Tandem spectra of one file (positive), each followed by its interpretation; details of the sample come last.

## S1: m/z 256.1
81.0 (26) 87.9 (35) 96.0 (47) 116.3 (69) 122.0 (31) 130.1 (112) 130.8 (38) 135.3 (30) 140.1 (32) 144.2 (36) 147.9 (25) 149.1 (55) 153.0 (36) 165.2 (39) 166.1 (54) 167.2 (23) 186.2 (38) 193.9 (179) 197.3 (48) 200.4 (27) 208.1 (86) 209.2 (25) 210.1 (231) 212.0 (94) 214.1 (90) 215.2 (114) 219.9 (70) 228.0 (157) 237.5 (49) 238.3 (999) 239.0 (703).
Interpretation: Tentative composition C9H22NO7+. The call may need more than this one scan. Elutes at 25.0 min. Collision energy 35.

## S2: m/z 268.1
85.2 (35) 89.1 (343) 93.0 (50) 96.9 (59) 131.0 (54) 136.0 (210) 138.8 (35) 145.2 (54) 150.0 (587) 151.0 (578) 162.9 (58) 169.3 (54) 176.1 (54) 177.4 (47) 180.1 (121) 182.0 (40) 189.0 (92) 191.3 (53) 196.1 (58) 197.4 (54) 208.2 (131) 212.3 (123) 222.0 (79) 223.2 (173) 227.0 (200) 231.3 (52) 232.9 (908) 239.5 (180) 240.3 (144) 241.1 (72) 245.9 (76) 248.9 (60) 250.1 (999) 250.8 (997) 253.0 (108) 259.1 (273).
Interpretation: Tentative composition C10H22NO7+. The call may need more than this one scan. Elutes at 25.8 min. Collision energy 35.

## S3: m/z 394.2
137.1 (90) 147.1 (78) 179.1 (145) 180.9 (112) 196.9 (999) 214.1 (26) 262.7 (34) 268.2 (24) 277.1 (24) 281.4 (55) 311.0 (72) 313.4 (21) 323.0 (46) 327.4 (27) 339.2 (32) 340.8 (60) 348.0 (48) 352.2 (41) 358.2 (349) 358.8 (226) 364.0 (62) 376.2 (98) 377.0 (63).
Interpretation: Tentative composition C16H28NO10+. A better scan would help confirm this. Elutes at 26.1 min. Collision energy 35.

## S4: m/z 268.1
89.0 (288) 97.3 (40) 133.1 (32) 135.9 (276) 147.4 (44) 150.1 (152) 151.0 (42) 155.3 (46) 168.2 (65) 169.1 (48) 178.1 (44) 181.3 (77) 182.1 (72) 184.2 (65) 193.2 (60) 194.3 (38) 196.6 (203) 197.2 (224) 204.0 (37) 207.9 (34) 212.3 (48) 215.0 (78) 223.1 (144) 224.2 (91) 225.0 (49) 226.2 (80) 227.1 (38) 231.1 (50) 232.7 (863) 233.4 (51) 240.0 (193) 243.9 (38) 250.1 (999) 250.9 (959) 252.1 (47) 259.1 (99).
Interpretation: Tentative composition C10H22NO7+. The call may need more than this one scan. Elutes at 25.6 min. Collision energy 35.

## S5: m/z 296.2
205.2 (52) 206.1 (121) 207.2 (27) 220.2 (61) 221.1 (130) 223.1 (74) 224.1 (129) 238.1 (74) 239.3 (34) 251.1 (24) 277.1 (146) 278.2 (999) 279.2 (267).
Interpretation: Tentative composition C12H26NO7+. The call may need more than this one scan. Elutes at 26.1 min. Collision energy 35.

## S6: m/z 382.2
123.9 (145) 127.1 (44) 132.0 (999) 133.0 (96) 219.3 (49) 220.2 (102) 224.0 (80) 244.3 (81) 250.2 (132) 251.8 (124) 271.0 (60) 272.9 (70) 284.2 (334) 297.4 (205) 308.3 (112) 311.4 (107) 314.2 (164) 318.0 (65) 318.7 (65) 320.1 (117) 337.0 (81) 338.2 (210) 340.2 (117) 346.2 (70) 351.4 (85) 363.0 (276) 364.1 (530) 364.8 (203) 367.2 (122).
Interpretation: Tentative composition C16H32NO9+. The call may need more than this one scan. Elutes at 24.7 min. Collision energy 35.

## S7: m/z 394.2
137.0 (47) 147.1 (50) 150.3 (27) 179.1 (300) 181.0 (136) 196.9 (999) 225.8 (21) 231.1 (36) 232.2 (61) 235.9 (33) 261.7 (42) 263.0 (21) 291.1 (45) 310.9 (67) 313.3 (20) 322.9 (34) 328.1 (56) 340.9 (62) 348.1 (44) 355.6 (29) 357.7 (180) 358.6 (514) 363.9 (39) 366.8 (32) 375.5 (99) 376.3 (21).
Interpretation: Tentative composition C16H28NO10+. A better scan would help confirm this. Elutes at 26.1 min. Collision energy 35.

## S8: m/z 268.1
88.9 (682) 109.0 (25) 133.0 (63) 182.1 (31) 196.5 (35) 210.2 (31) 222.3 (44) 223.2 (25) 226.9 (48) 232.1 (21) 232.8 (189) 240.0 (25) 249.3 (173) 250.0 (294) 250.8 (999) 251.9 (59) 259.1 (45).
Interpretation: Tentative composition C10H22NO7+. The call may need more than this one scan. Elutes at 24.7 min. Collision energy 35.

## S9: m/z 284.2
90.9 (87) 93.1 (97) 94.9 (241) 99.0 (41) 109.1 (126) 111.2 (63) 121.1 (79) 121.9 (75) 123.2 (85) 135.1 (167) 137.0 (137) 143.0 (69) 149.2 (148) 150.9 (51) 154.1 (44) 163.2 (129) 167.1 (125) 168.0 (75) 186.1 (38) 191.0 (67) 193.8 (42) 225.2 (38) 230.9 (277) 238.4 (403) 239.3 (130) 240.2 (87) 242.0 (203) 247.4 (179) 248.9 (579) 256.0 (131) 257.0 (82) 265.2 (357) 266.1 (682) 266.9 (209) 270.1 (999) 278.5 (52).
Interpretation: Tentative composition C11H26NO7+. The call may need more than this one scan. Elutes at 25.1 min. Collision energy 35.

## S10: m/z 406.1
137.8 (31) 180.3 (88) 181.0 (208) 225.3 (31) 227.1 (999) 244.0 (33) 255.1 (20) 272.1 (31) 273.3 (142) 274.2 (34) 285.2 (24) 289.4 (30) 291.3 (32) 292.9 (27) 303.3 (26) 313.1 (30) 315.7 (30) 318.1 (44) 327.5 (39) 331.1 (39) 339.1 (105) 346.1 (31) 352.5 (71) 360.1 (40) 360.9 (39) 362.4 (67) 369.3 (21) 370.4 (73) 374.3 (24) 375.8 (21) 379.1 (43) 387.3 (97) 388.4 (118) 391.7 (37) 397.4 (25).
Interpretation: Tentative composition C16H24NO11+. The call may need more than this one scan. Elutes at 25.9 min. Collision energy 35.

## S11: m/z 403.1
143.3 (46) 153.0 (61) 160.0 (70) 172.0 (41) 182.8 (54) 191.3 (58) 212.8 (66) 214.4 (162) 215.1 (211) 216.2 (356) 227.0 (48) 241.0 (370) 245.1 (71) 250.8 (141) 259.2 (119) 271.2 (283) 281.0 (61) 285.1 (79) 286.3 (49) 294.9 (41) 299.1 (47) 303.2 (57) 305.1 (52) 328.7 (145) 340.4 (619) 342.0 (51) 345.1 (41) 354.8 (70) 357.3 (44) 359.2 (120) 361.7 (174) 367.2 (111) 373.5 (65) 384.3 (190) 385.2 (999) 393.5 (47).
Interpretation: Tentative composition C19H24NaO8+. The call may need more than this one scan. Elutes at 25.6 min. Collision energy 35.

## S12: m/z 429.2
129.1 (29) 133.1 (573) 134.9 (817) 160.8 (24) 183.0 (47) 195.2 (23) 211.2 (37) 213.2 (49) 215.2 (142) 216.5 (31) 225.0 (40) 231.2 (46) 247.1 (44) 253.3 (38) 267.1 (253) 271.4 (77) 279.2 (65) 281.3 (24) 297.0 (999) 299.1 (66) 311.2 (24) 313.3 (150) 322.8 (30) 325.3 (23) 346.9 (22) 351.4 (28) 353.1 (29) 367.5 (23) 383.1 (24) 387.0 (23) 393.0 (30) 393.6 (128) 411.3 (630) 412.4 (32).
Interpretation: Tentative composition C22H37O8+. The call may need more than this one scan. Elutes at 25.2 min. Collision energy 35.

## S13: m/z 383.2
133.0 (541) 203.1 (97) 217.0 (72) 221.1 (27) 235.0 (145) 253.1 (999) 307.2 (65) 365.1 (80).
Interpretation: Tentative composition C18H32NaO7+. The call may need more than this one scan. Elutes at 25.5 min. Collision energy 35.

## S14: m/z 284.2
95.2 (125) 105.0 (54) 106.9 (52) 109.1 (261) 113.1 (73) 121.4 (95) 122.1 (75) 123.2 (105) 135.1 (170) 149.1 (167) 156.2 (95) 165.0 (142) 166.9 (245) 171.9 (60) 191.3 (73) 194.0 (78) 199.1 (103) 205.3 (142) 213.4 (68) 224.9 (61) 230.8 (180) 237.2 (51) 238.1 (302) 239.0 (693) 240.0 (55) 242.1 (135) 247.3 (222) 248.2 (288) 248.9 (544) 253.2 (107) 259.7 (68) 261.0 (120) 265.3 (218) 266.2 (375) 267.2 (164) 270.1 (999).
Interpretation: Tentative composition C11H26NO7+. The call may need more than this one scan. Elutes at 25.0 min. Collision energy 35.

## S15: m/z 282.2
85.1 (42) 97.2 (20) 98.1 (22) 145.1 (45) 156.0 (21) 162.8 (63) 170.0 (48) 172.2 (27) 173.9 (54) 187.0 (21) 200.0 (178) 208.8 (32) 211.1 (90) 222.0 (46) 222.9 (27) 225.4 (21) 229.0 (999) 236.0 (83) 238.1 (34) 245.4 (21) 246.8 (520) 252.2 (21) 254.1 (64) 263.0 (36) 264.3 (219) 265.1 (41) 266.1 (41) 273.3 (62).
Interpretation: Tentative composition C11H24NO7+. The call may need more than this one scan. Elutes at 25.6 min. Collision energy 35.

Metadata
Listed for the study as a whole: Petroselinum crispum, blank sample
Acquired on: LTQ-FT (Thermo Fisher Scientific)
Run details: cultivar: Paramount; tissue: shoot; organism: Petroselinum crispum
Dataset: LC-MS analysis of parsley
